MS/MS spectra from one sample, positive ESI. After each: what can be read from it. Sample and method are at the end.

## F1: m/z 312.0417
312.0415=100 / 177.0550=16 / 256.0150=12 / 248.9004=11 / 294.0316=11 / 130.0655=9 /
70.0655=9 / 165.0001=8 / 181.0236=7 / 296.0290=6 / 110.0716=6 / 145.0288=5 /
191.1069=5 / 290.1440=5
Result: Losses from the precursor: H2O to 294.0316. Fragments with one fitting formula: 130.0655 C9H8N+, 110.0716 C5H8N3+, 70.0655 C4H8N+. Often a marker: 130.0655 (indole methylene), 110.0716 (histidine immonium), 70.0655 (proline immonium); isomers are possible. Observed at 2.9 min.

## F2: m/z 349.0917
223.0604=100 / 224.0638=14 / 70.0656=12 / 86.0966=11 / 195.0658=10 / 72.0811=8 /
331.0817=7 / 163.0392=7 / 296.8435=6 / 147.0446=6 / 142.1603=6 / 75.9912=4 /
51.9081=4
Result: Fragments with one fitting formula: 86.0966 C5H12N+, 72.0811 C4H10N+, 70.0656 C4H8N+. Tentative formulas, best first: C11H18N4O7P+ (80% of fragment height). Observed at 1.2 min.

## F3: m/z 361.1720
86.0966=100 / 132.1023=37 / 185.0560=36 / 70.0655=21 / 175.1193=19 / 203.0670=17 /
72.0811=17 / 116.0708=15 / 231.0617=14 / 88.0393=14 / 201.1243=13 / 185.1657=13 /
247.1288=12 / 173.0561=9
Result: Ion C14H25N4O7+, likely [M+H]+ of C14H24N4O7; structure open. Likely class: Polypeptides. (p = 0.87). Observed at 0.8 min.

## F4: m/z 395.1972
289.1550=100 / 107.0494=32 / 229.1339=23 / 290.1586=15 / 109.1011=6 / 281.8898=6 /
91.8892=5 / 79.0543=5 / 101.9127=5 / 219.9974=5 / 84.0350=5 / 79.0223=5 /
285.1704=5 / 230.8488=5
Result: Tentative composition C23H27N2O4+. A better scan would help confirm this. (p = 0.74). Observed at 4.1 min.

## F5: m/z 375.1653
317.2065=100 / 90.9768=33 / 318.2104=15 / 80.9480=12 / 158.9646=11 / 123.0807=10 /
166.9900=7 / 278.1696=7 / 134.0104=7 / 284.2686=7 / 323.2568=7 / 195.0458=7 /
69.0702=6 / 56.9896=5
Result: Fragments with one fitting formula: 123.0807 C8H11O+, 69.0702 C5H9+. Observed at 5.4 min.

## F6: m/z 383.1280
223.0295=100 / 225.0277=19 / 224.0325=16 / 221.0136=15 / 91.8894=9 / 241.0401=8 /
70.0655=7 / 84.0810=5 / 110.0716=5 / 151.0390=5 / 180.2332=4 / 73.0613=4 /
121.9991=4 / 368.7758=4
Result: Fragments with one fitting formula: 151.0390 C8H7O3+, 110.0716 C5H8N3+, 84.0810 C5H10N+, 70.0655 C4H8N+. Observed at 1.3 min.

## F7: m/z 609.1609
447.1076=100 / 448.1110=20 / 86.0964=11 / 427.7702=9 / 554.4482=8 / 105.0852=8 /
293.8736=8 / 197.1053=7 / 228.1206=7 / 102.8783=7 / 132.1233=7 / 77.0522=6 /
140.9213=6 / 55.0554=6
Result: Losses from the precursor: C6H10O5 to 447.1076. Fragments with one fitting formula: 86.0964 C5H12N+. Observed at 3.2 min.

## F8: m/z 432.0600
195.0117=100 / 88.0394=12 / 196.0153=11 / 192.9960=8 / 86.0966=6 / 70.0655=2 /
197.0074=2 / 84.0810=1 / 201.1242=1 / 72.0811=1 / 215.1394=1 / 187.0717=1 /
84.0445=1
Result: Fragments with one fitting formula: 88.0394 C3H6NO2+, 86.0966 C5H12N+. Observed at 0.6 min.

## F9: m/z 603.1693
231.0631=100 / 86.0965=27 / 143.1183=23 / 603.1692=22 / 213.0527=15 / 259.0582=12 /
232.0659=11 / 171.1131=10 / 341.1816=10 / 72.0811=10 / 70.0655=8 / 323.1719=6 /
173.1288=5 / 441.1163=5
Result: Fragments with one fitting formula: 171.1131 C8H15N2O2+, 143.1183 C7H15N2O+, 86.0965 C5H12N+, 72.0811 C4H10N+, 70.0655 C4H8N+. Often a marker: 86.0965 (leucine or isoleucine immonium); isomers are possible. Observed at 2.8 min.

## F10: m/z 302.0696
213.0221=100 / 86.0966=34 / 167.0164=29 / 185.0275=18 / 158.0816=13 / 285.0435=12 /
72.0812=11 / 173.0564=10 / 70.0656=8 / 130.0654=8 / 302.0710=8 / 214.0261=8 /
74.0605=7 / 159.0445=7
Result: Losses from the precursor: NH3 to 285.0435. Tentative composition C12H16NO6S+. Likely class: Carboxylic acids and derivatives. (p = 0.54). Observed at 1.0 min.

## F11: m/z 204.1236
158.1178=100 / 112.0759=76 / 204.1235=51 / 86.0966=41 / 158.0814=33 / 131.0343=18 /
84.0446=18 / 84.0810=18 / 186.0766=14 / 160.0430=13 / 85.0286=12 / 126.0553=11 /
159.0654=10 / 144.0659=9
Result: Losses from the precursor: C2H7N to 159.0654, CH2O2 to 158.1178, C2H6O to 158.0814. Ion formula C9H18NO4+; adduct and structure open. Likely class: Carboxylic acids and derivatives. A better scan would help confirm this. (p = 0.97). Observed at 0.4 min.

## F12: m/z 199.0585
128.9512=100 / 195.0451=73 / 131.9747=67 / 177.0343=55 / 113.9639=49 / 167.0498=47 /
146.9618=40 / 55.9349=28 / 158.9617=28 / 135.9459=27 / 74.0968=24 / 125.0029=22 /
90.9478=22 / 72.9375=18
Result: No confident match or formula. Observed at 1.2 min.

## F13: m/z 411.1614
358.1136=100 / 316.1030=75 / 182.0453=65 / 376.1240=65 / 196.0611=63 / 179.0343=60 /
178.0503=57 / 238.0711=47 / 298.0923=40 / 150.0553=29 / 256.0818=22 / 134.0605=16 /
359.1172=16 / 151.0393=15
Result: Losses from the precursor: H2O + NH3 to 376.1240. [M+NH4]+ of C15H23NO11; a weak lead is CC(=O)NC1C(O)CC(O)(C(=O)O)OC1C(OC(C)=O)C(O)COC(C)=O or something close to it. (p = 0.51). Observed at 0.9 min.
Possible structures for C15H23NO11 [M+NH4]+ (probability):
  0.19 CC(=O)NC1C(O)CC(O)(C(=O)O)OC1C(OC(C)=O)C(O)COC(C)=O
  0.07 CC(=O)NC1C(O)CC(O)(C(=O)O)OC1C(O)C(COC(C)=O)OC(C)=O
  0.06 CC(=O)NC(C(O)CC(=O)C(=O)O)C(O)C(OC(C)=O)C(O)COC(C)=O
  0.68 something else

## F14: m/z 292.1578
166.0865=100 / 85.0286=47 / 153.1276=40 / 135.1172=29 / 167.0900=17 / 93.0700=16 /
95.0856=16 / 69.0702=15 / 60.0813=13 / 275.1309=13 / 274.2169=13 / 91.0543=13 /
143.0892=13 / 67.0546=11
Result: Losses from the precursor: NH3 to 275.1309. Ion C13H26NO4S+, likely [M+H]+ of C13H25NO4S; structure open. Likely class: Carboxylic acids and derivatives. A better scan would help confirm this. (p = 0.92). Observed at 3.5 min.
Possible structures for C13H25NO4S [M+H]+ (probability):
  0.10 CCCCCCCCC(SCC(N)C(=O)O)C(=O)O (in silico)
  0.90 something else

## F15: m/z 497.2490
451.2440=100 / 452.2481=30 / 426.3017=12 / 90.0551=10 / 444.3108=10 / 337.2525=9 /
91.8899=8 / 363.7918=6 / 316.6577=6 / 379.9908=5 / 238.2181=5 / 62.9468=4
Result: Losses from the precursor: CH2O2 to 451.2440. Fragments with one fitting formula: 90.0551 C3H8NO2+. Observed at 4.1 min.

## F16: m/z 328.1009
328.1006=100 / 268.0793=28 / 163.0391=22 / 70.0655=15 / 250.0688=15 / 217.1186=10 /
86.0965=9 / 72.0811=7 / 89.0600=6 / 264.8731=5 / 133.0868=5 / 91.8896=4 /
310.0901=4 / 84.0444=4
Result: Losses from the precursor: H2O to 310.0901, C2H4O2 to 268.0793. Ion C12H19NNaO8+, likely [M+Na]+ of C12H19NO8; structure open. Another ion of the same compound would help confirm this. (p = 0.89). Observed at 0.8 min.

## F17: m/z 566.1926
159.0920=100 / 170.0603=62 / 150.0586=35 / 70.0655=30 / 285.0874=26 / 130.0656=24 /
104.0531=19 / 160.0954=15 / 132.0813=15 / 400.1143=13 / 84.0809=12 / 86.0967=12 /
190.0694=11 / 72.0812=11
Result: Tentative composition C24H32N5O9S+. (p = 0.59). Observed at 2.5 min.

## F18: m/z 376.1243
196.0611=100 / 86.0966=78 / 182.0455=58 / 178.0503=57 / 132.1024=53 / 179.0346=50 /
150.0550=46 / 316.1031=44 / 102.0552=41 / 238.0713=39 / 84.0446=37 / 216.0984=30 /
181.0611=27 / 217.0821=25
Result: Losses from the precursor: C2H4O2 to 316.1031, C6H12O6 to 196.0611. Ion C15H22NO10+, likely [M+H]+ of C15H21NO10; structure open. (p = 0.80). Observed at 0.9 min.

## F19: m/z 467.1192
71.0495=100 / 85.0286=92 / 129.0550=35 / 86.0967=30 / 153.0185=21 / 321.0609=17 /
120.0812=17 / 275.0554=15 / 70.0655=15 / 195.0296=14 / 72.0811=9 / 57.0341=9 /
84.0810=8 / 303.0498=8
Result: Losses from the precursor: C6H10O4 to 321.0609. Fragments with one fitting formula: 129.0550 C6H9O3+, 120.0812 C8H10N+, 86.0967 C5H12N+, 85.0286 C4H5O2+, 71.0495 C4H7O+. Often a marker: 120.0812 (phenylalanine immonium), 86.0967 (leucine or isoleucine immonium); isomers are possible. Observed at 2.7 min.

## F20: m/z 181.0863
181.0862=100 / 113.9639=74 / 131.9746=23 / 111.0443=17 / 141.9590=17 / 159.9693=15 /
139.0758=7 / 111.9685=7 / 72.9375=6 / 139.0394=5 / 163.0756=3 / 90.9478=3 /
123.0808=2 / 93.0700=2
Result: Losses from the precursor: C2H2O to 139.0758. Tentative composition C10H13O3+. Much of the strong signal is not assigned to this ion. Observed at 3.0 min.

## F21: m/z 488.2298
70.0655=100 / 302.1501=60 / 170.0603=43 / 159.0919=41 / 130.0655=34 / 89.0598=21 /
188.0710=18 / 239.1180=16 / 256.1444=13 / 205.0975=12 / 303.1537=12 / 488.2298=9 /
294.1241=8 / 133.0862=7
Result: [M+H]+ of C27H29N5O4; a weak lead is NC(Cc1c[nH]c2ccccc12)C(=O)N1CCCC1C(=O)NC(Cc1c[nH]c2ccccc12)C(=O)O or something close to it. (p = 0.59). Observed at 3.2 min.
Possible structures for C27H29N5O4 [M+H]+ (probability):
  0.59 NC(Cc1c[nH]c2ccccc12)C(=O)N1CCCC1C(=O)NC(Cc1c[nH]c2ccccc12)C(=O)O
  0.05 O=C(O)C(Cc1c[nH]c2ccccc12)NC(=O)C(Cc1c[nH]c2ccccc12)NC(=O)C1CCCN1
  0.36 something else

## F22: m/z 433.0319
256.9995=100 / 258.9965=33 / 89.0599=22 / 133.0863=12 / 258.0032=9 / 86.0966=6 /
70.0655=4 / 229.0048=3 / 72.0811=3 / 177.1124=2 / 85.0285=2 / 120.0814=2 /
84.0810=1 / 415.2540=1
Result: Losses from the precursor: C6H8O6 to 256.9995. Fragments with one fitting formula: 133.0863 C6H13O3+, 89.0599 C4H9O2+, 86.0966 C5H12N+. Often a marker: 89.0599 (polyethylene glycol unit); isomers are possible. Observed at 2.5 min.

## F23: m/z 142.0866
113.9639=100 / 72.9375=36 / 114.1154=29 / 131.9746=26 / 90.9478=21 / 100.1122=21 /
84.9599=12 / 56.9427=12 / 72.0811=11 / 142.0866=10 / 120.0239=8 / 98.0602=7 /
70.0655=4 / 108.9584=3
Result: Tentative composition C7H12NO2+. Much of the strong signal is not assigned to this ion. Observed at 0.4 min.

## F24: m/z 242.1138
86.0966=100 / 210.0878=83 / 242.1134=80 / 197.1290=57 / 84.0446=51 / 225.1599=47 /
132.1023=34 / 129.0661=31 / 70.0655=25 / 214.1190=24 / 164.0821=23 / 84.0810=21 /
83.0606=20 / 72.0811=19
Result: Losses from the precursor: CO to 214.1190, CH4O to 210.0878. Tentative composition C10H16N3O4+. Another ion of the same compound would help confirm this. (p = 0.78). Observed at 0.5 min.

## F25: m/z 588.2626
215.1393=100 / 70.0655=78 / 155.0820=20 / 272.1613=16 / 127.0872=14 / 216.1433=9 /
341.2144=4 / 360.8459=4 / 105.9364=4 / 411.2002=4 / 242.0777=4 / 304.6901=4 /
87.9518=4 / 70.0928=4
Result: Fragments with one fitting formula: 155.0820 C7H11N2O2+, 127.0872 C6H11N2O+, 70.0655 C4H8N+. Often a marker: 70.0655 (proline immonium); isomers are possible. Observed at 0.7 min.

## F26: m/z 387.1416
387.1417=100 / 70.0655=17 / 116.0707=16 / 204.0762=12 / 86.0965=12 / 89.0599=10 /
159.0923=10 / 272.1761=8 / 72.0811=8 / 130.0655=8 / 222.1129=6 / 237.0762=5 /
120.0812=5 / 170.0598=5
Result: Fragments with one fitting formula: 159.0923 C10H11N2+, 116.0707 C5H10NO2+, 89.0599 C4H9O2+, 86.0965 C5H12N+, 70.0655 C4H8N+. Often a marker: 159.0923 (tryptophan immonium), 89.0599 (polyethylene glycol unit), 86.0965 (leucine or isoleucine immonium); isomers are possible. Observed at 2.6 min.

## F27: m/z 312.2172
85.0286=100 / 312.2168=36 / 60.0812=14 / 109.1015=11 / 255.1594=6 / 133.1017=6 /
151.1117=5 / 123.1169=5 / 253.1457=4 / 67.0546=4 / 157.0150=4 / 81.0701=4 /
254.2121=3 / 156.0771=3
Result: Probably CAR 10:2, C17H29NO4, as [M+H]+. (p = 0.72). Observed at 3.5 min.

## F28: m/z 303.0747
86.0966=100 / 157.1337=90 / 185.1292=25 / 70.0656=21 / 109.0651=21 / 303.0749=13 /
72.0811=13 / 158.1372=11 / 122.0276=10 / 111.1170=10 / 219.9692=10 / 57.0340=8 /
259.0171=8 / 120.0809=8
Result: Likely Phenylacetylglutamine, NC(=O)CCC(NC(=O)Cc1ccccc1)C(=O)O (C13H16N2O4, [M+K]+). Likely class: Carboxylic acids and derivatives. Another ion of the same compound would help confirm this. (p = 0.80). Observed at 2.0 min.

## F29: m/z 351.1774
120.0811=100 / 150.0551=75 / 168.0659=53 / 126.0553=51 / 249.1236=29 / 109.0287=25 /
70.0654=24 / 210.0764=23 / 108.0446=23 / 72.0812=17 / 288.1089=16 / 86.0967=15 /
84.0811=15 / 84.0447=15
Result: Ion C14H27N2O8+, likely [M+H]+ of C14H26N2O8; structure open. A better scan would help confirm this. (p = 0.82). Observed at 0.6 min.

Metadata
Species: Homo sapiens
Acquired on: Q Exactive
Preparation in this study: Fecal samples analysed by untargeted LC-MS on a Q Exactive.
Material: feces
Clinical group: inflammatory bowel disease
Title: IBD Stool Samples Metabolomics
